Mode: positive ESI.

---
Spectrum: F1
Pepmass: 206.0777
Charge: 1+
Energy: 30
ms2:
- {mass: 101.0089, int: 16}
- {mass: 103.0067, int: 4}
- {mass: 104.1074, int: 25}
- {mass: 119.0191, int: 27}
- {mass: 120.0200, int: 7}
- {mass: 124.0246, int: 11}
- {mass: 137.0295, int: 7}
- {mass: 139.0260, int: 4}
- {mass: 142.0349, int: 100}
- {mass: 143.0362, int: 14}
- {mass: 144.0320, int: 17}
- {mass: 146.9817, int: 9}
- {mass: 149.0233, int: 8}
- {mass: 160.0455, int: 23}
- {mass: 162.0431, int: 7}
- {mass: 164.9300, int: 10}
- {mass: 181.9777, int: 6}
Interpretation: Reads as magnesium adduct ion (MgC8H12N3O2+). (p = 0.63) The spectrum may be mixed. Retention 2.2 min.

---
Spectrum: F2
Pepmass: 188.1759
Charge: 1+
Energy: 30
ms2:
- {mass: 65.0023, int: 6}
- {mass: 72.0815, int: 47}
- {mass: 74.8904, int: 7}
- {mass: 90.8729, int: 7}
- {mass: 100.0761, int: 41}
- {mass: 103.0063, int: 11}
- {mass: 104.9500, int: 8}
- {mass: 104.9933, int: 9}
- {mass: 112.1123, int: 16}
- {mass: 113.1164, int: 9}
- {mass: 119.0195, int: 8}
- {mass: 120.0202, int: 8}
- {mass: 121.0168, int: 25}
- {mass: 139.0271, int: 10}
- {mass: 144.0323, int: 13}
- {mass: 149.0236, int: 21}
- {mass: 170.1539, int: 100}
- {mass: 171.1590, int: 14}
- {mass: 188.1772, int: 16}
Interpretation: Best ion formula, uncertain: C9H22N3O+. Much of the strong signal is not assigned to this ion. The spectrum may be mixed. Retention 2.2 min.

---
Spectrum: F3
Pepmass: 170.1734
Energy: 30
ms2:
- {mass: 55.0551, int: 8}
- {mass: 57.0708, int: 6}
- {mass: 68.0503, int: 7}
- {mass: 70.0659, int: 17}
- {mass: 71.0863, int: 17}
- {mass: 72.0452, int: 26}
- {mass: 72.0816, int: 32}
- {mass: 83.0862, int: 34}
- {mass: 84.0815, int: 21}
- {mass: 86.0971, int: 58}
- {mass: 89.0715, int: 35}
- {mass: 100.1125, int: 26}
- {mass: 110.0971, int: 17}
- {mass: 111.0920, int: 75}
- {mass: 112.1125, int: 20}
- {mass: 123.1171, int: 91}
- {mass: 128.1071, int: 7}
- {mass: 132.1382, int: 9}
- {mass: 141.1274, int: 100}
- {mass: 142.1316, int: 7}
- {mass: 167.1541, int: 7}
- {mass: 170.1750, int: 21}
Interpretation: Unassigned. The spectrum may be mixed. Retention 2.3 min.

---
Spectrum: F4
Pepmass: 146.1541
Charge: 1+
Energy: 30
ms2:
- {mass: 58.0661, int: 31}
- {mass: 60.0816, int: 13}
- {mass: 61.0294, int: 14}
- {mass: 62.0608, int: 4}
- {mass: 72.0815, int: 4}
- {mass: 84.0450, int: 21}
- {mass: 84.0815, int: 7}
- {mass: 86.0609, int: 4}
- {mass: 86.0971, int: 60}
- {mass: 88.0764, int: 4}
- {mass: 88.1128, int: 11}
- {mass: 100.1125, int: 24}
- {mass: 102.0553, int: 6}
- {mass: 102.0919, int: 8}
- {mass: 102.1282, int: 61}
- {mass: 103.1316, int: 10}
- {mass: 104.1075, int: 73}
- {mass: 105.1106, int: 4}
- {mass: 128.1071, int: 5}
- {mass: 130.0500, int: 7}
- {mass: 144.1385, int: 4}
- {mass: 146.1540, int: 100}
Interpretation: Ion C8H20NO+, likely [M+H]+ of C8H19NO; structure open. (p = 0.76). Retention 2.3 min.
Fragment ions: 58.0661 C3H8N+; 60.0816 C3H10N+; 62.0608 C2H8NO+; 72.0815 C4H10N+; 84.0815 C5H10N+; 86.0971 C5H12N+; 88.0764 C4H10NO+; 88.1128 C5H14N+; 100.1125 C6H14N+; 102.0919 C5H12NO+; 102.1282 C6H16N+; 104.1075 C5H14NO+; 146.1540 C8H20NO+ (precursor)

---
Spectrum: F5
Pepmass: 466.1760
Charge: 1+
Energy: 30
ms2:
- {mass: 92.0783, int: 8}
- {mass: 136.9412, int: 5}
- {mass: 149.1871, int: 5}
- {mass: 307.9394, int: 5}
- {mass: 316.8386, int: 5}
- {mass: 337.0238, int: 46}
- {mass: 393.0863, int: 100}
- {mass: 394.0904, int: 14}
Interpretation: No confident match or formula. Retention 2.4 min.

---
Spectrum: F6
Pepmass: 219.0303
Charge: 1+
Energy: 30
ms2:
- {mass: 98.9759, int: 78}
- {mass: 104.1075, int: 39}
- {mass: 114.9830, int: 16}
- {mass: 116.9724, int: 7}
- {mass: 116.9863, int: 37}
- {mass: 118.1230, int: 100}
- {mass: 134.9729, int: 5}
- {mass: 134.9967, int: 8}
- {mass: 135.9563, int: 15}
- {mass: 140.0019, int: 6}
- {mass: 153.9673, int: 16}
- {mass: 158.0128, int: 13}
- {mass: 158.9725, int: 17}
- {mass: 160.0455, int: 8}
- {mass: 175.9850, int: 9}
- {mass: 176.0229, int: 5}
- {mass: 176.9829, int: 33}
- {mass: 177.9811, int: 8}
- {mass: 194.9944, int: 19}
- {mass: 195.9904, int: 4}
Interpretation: Precursor loses C3H6 to 176.9829. The spectrum may be mixed. Retention 2.4 min.

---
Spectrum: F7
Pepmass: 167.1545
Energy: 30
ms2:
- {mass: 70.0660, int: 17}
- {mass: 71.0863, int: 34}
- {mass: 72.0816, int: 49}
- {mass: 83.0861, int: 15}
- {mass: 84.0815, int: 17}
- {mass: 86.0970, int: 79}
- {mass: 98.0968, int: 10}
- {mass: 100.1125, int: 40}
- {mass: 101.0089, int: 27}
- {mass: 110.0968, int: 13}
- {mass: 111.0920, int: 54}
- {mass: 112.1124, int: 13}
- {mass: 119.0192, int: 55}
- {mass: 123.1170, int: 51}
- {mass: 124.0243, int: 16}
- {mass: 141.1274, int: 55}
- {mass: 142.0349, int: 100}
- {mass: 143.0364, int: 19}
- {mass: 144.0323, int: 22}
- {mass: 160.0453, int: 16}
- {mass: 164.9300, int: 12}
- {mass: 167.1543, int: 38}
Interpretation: The ion is C10H19N2+. A better scan would help confirm this. (p = 0.91) The spectrum may be mixed. Retention 2.5 min.
Fragment ions: 70.0660 C4H8N+; 71.0863 C5H11+; 72.0816 C4H10N+; 83.0861 C6H11+; 84.0815 C5H10N+; 86.0970 C5H12N+; 98.0968 C6H12N+; 100.1125 C6H14N+; 110.0968 C7H12N+; 111.0920 C6H11N2+; 112.1124 C7H14N+; 123.1170 C9H15+; 167.1543 C10H19N2+ (precursor)

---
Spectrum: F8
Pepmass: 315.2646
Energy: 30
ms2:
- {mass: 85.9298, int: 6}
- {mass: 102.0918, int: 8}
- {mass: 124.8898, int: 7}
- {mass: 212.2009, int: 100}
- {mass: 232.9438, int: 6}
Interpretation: Best ion formula, uncertain: C17H35N2O3+. (p = 0.71). Retention 2.5 min.
Ranked candidates: 0.12 carboxymethyl-[3-(decanoylamino)propyl]-dimethylazanium, CCCCCCCCCC(=O)NCCC[N+](C)(C)CC(=O)O as [M]+; 0.04 2-[3-(decanoylamino)propyl-dimethylazaniumyl]acetate, CCCCCCCCCC(=O)NCCC[N+](C)(C)CC(=O)[O-] as [M+H]+; 0.84 something else
Fragment ions: 102.0918 C5H12NO+; 212.2009 C13H26NO+

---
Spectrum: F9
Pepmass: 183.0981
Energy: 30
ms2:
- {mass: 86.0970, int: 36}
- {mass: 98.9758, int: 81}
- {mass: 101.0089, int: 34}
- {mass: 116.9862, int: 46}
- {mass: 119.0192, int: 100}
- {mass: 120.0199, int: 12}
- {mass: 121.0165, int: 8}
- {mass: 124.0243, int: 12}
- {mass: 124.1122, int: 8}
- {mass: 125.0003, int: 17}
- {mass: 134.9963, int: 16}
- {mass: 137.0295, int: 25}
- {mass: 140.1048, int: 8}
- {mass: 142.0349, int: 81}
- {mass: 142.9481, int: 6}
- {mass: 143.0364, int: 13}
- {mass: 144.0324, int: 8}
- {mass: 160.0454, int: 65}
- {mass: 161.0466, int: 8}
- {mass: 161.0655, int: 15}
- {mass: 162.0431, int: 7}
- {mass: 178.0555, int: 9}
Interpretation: No confident match or formula. The spectrum may be mixed. Retention 2.6 min.

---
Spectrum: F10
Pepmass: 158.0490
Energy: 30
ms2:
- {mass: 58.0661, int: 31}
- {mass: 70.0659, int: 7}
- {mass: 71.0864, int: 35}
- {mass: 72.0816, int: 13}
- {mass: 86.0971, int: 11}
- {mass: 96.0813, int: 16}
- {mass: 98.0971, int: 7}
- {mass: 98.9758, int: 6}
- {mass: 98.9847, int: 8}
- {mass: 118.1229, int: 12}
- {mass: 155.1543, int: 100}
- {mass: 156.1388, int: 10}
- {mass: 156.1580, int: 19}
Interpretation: Low-mass fragments fit 70.0659 C4H8N+. The spectrum may be mixed. Retention 2.7 min.

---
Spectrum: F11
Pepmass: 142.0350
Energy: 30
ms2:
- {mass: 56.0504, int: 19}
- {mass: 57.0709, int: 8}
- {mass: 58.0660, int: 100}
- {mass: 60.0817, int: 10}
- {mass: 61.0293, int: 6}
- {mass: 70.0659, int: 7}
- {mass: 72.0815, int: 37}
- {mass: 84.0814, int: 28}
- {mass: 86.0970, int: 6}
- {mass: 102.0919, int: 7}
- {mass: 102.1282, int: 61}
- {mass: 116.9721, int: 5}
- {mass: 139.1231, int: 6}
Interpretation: Low-mass fragments fit 56.0504 C3H6N+. The spectrum may be mixed. Retention 2.7 min.

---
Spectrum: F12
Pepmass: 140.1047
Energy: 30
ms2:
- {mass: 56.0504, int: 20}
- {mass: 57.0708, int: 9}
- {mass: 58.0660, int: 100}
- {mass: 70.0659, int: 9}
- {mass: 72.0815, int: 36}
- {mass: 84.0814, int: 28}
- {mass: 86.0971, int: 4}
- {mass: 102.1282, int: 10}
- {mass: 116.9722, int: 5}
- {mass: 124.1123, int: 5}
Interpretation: Best ion formula, uncertain: C6H15NNaO+. (p = 0.79) The spectrum may be mixed. Retention 2.8 min.
Ranked candidates for C6H15NO [M+Na]+: 0.15 N,N-Diethylethanolamine, CCN(CC)CCO; 0.85 something else
Fragment ions: 56.0504 C3H6N+; 57.0708 C4H9+; 58.0660 C3H8N+; 70.0659 C4H8N+; 72.0815 C4H10N+; 84.0814 C5H10N+; 86.0971 C5H12N+

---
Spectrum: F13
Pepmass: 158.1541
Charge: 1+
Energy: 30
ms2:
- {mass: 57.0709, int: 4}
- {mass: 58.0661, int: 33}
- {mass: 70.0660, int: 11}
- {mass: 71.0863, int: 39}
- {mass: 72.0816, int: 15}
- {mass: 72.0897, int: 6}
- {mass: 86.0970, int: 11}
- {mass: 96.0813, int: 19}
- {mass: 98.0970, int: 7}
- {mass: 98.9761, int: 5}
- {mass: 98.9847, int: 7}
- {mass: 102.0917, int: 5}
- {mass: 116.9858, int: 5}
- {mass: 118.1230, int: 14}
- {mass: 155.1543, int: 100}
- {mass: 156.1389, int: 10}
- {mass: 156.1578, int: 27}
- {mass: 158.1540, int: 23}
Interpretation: Ion C9H20NO+, likely [M+H]+ of C9H19NO; structure open. (p = 0.75) The spectrum may be mixed. Retention 2.9 min.
Fragment ions: 57.0709 C4H9+; 58.0661 C3H8N+; 70.0660 C4H8N+; 71.0863 C5H11+; 72.0816 C4H10N+; 86.0970 C5H12N+; 96.0813 C6H10N+; 98.0970 C6H12N+; 102.0917 C5H12NO+; 118.1230 C6H16NO+; 158.1540 C9H20NO+ (precursor)

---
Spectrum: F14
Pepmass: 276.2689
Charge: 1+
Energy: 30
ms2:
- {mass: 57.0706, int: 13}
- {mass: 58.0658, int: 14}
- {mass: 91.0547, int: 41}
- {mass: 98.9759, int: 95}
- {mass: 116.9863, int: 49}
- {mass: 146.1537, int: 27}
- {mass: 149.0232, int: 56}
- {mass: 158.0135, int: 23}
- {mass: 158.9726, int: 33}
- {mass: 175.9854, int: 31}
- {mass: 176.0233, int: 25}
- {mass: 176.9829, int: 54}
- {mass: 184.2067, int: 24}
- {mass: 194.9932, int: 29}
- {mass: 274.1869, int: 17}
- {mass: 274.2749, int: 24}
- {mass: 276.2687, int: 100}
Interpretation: Low-mass fragments fit 91.0547 C7H7+, 58.0658 C3H8N+, 57.0706 C4H9+. Commonly read as 91.0547 (benzyl or tropylium), though other structures fit. Retention 3.6 min.

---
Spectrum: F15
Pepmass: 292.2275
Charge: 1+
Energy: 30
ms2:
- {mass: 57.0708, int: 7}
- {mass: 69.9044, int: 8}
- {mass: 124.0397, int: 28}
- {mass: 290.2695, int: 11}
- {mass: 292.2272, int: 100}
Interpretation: Best ion formula, uncertain: C18H30NO2+. (p = 0.87). Retention 3.7 min.
Ranked candidates: 0.25 1-dodecylpyridin-1-ium-4-carboxylic acid, CCCCCCCCCCCC[n+]1ccc(C(=O)O)cc1 as [M]+; 0.04 1-dodecoxy-4-nitrosobenzene, CCCCCCCCCCCCOc1ccc(N=O)cc1 as [M+H]+; 0.71 something else
Fragment ions: 57.0708 C4H9+; 124.0397 C6H6NO2+; 292.2272 C18H30NO2+ (precursor)

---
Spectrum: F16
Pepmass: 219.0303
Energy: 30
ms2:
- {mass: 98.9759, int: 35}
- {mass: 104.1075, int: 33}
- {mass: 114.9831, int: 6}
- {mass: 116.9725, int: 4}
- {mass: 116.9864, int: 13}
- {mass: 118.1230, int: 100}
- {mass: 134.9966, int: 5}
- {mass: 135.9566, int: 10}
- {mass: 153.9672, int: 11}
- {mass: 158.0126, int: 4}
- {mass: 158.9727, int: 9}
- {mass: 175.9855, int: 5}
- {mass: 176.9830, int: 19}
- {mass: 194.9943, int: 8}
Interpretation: Unassigned. The spectrum may be mixed. Retention 3.7 min.

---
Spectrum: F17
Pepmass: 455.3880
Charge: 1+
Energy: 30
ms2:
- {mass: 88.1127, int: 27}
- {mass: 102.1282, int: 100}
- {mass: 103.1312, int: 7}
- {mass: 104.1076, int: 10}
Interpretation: Low-mass fragments fit 104.1076 C5H14NO+, 102.1282 C6H16N+, 88.1127 C5H14N+. Retention 3.7 min.

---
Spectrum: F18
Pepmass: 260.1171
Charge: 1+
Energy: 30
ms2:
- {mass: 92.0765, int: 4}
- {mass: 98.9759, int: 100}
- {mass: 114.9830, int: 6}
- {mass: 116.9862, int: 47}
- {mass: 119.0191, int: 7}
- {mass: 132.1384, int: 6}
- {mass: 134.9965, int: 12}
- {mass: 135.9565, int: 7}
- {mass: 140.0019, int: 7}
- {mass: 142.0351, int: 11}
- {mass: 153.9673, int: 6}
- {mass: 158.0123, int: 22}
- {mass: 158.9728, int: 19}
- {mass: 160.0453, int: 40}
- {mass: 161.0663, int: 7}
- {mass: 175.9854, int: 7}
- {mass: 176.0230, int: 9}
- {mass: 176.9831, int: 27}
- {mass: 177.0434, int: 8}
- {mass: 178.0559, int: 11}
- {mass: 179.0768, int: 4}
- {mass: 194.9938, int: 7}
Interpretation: Reads as calcium adduct ion (CaC10H22NO4+). A better scan would help confirm this. (p = 0.91). Retention 3.7 min.

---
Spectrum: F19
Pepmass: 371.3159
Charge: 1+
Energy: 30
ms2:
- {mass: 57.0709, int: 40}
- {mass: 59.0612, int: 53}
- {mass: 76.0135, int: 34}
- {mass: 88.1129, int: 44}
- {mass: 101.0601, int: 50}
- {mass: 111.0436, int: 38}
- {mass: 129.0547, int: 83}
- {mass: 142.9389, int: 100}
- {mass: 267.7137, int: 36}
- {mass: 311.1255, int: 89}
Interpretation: Best ion formula, uncertain: C22H43O4+. Much of the strong signal is not assigned to this ion. Retention 3.8 min.

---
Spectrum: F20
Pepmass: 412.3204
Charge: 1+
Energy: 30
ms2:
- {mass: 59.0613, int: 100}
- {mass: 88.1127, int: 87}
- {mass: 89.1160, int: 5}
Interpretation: Low-mass fragments fit 88.1127 C5H14N+, 59.0613 C2H7N2+. Retention 3.8 min.

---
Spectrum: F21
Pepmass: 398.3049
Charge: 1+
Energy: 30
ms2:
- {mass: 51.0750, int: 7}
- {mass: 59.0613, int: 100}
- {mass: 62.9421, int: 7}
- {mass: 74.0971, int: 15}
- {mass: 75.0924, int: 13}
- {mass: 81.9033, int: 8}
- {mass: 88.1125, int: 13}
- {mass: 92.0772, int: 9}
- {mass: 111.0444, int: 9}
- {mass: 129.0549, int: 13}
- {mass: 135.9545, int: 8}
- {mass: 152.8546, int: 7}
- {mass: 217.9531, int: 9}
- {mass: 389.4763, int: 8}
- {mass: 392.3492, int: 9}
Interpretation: Low-mass fragments fit 111.0444 C6H7O2+, 88.1125 C5H14N+, 75.0924 C3H11N2+, 74.0971 C4H12N+, 59.0613 C2H7N2+. Retention 3.8 min.

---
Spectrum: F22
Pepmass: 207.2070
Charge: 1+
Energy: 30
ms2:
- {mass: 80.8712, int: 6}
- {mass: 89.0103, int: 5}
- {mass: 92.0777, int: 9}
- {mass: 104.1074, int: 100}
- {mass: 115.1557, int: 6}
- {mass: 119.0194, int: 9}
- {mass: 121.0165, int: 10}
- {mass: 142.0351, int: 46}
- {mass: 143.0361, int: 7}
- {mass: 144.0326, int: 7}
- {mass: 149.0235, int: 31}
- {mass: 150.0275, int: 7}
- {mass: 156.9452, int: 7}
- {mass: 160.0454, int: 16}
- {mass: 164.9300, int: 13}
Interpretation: Best ion formula, uncertain: C10H27N2O2+. A better scan would help confirm this. Much of the strong signal is not assigned to this ion. Retention 3.9 min.

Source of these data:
Source: Homo sapiens
Acquired on: Thermo Q Exactive Orbitrap
Sample metadata: strain: THP1; genotype: IFITM3 overexpression; material: cultured cells; group: THP1 Oe-IFITM3; chromatography: Reversed phase; ACQUITY UPLC HSS T3 (150 x 2.1mm,1.8um)
Data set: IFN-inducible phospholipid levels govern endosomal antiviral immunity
